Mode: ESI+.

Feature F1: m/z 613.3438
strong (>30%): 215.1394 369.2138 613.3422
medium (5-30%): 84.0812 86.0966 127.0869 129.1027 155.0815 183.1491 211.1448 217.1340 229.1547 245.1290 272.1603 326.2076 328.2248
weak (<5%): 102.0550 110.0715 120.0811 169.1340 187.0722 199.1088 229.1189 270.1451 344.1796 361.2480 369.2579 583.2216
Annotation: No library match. No formula scored well. By mass alone: 129.1027 C6H13N2O+, 127.0869 C6H11N2O+, 86.0966 C5H12N+, 84.0812 C5H10N+. Commonly read as 86.0966 (leucine or isoleucine immonium), though other structures fit. Observed at 147 s.

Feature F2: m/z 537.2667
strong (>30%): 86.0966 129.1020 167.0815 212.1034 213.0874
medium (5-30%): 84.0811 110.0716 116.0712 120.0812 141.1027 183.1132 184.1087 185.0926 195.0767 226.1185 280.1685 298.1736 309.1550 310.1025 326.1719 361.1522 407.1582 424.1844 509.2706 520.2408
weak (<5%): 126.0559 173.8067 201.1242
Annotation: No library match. Tentative formulas, best first: C24H37N6O8+ (score 0.38, explains 100%). Precursor loses NH3 to 520.2408. By mass alone: 141.1027 C7H13N2O+, 120.0812 C8H10N+, 116.0712 C5H10NO2+, 86.0966 C5H12N+, 84.0811 C5H10N+. Commonly read as 86.0966 (leucine or isoleucine immonium), 84.0811 (lysine or pipecolate immonium), though other structures fit. Observed at 147 s.

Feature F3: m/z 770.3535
strong (>30%): 86.0966 [C5H12N+] 230.1139 442.1825
medium (5-30%): 102.0551 [C4H8NO2+] 133.0610 [C4H9N2O3+] 213.0877 329.0984
weak (<5%): 84.0445 229.1563 241.0825 311.0874 326.2094 414.1910 612.2289
Annotation: C33H52N7O14+; most likely C33H51N7O14 as [M+H]+. No structure assigned. Likely class: Carboxylic acids and derivatives. (p = 0.76). Observed at 150 s.

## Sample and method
Organism: Bacillus subtilis
Acquired on: Q Exactive
Genotype: wild type
Study: IIN - Bacillus subtilis delta-SRF
